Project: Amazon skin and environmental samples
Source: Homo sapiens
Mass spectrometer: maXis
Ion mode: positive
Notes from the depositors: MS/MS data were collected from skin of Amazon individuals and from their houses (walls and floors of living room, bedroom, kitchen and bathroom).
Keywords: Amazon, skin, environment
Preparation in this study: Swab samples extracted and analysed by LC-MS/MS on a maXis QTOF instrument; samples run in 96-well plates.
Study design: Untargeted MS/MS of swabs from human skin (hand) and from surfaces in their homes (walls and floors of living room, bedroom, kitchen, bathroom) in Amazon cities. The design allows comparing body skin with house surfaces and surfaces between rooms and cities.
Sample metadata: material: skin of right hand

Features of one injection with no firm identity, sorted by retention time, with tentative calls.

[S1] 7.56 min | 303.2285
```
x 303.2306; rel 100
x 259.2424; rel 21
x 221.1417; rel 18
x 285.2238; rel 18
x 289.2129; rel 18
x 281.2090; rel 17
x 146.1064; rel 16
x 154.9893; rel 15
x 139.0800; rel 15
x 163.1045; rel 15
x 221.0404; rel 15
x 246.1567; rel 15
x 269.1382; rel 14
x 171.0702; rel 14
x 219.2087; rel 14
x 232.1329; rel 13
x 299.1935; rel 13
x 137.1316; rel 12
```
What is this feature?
The ion is C18H32NaO2+. Another ion of the same compound would help confirm this.

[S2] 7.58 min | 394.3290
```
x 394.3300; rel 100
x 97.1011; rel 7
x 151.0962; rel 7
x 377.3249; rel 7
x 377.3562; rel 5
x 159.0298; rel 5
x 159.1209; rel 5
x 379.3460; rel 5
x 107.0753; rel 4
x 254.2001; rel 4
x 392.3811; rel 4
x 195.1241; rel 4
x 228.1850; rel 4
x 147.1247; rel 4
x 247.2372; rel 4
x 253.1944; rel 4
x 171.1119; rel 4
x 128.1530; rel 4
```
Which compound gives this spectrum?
The ion is C22H45NNaO3+. Another ion of the same compound would help confirm this.

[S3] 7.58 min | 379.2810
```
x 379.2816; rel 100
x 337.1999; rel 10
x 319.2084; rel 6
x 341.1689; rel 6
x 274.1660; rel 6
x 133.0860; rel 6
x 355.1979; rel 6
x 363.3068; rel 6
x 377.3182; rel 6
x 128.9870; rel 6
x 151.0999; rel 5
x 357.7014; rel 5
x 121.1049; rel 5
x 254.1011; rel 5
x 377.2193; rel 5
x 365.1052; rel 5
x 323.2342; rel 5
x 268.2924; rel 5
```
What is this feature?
The ion is C21H40NaO4+. Another ion of the same compound would help confirm this.

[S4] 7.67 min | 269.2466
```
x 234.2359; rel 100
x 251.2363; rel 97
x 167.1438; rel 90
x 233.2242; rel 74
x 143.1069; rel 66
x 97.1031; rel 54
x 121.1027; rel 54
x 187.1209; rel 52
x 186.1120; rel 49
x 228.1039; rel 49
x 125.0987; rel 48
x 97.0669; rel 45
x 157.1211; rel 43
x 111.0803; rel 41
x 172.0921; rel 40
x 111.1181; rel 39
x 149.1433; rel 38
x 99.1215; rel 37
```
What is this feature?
The ion is C17H33O2+. This scan alone may not settle the call.

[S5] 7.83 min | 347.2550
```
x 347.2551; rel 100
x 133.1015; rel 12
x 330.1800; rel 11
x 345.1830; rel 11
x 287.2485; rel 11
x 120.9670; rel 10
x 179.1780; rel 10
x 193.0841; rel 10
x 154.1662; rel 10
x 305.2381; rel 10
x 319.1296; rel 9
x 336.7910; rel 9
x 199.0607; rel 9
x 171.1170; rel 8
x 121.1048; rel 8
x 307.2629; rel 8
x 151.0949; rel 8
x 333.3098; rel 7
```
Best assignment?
Tentative composition C20H36NaO3+. Another ion of the same compound would help confirm this.

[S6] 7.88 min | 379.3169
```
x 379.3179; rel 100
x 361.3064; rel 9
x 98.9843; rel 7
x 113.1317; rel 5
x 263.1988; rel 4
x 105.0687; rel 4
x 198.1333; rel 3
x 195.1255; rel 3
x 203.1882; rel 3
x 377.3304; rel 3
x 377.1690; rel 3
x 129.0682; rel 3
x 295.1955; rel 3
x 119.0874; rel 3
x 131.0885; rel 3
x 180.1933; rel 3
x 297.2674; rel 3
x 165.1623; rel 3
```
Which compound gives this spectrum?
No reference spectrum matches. No confident formula. Neutral losses: H2O to 361.3064. Low-mass fragments fit 113.1317 C8H17+.

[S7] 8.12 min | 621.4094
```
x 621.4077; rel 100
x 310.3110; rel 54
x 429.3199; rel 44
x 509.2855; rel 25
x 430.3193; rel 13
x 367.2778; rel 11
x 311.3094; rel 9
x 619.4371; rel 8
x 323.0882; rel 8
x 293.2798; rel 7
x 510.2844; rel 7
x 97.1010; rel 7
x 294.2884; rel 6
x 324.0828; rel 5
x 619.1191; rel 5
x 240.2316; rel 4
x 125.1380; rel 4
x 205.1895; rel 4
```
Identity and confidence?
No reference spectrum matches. No confident formula. Low-mass fragments fit 97.1010 C7H13+.

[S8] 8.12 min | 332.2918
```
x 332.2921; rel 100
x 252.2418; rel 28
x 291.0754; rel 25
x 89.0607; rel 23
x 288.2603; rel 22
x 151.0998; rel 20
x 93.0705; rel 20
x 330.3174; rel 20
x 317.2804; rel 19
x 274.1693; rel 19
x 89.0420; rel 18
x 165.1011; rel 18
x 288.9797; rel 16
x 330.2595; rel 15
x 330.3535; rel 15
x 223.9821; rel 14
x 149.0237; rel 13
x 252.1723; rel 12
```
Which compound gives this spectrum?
Tentative composition C20H39NNaO+. Another ion of the same compound would help confirm this.

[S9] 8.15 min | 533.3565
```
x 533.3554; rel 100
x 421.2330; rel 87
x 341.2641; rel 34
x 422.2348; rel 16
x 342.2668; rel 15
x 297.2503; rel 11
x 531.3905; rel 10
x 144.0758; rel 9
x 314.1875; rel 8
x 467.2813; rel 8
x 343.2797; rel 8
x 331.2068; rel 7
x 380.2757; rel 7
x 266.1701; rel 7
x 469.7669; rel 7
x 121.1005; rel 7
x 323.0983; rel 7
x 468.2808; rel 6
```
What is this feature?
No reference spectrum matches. No confident formula. Low-mass fragments fit 144.0758 C5H10N3O2+, 121.1005 C9H13+.

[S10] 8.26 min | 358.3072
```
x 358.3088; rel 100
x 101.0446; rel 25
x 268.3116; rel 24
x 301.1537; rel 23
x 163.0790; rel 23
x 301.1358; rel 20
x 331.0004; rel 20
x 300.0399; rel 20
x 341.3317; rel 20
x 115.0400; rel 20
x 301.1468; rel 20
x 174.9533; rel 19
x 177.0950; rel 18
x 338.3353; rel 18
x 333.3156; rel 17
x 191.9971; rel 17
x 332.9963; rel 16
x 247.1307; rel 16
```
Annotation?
Tentative composition C22H41NNaO+. Another ion of the same compound would help confirm this. Much of the strong signal is not assigned to this ion.

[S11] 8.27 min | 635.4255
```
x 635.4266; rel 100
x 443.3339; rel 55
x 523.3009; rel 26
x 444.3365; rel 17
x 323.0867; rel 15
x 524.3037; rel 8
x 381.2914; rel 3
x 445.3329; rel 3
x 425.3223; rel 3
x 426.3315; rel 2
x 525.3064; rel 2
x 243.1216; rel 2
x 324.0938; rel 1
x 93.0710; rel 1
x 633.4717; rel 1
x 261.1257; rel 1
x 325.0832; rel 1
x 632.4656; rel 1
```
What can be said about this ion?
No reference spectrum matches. Candidate ion formulas, none certain: C33H60N2NaO8+ (score 0.10, explains 82%).

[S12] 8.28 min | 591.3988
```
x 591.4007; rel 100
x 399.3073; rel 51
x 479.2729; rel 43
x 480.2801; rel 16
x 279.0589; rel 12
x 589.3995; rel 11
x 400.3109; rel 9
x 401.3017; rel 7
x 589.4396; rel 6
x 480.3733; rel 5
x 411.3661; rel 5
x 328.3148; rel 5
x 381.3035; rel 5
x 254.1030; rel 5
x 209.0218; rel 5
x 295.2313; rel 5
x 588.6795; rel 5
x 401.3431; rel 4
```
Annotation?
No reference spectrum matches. No confident formula.

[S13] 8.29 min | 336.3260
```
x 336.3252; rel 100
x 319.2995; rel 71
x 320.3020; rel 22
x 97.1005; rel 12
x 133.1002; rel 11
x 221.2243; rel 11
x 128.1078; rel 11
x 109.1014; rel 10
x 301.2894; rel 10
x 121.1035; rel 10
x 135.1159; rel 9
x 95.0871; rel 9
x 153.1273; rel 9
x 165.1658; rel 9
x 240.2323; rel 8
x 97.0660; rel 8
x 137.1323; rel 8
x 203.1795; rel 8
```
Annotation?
Tentatively the lipid FA 22:2 amide (C22H41NO, [M+H]+).
Assigned peaks: 97.1005: C7H13+; 109.1014: C8H13+; 128.1078: C7H14NO+; 133.1002: C10H13+; 135.1159: C10H15+; 137.1323: C10H17+ (loss of C12H25NO); 153.1273: C10H17O+ (loss of C12H25N); 240.2323: C15H30NO+ (loss of C7H12); 301.2894: C22H37+ (loss of H2O + NH3); 319.2995: C22H39O+ (loss of NH3); 336.3252: precursor

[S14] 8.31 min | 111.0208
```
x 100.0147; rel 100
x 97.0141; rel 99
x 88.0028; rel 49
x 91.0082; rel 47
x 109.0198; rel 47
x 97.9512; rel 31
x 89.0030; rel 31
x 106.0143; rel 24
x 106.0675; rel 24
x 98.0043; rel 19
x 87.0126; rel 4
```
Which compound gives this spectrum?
Tentative composition C2H8O3P+. This scan alone may not settle the call. Much of the strong signal is not assigned to this ion.

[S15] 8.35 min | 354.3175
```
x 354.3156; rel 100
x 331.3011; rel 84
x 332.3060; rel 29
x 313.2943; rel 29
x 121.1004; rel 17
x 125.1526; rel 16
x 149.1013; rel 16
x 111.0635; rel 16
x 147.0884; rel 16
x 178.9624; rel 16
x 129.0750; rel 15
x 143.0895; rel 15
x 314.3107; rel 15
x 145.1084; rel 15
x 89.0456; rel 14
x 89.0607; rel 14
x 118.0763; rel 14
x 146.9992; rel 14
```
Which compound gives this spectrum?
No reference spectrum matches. No confident formula. Low-mass fragments fit 89.0607 C4H9O2+.
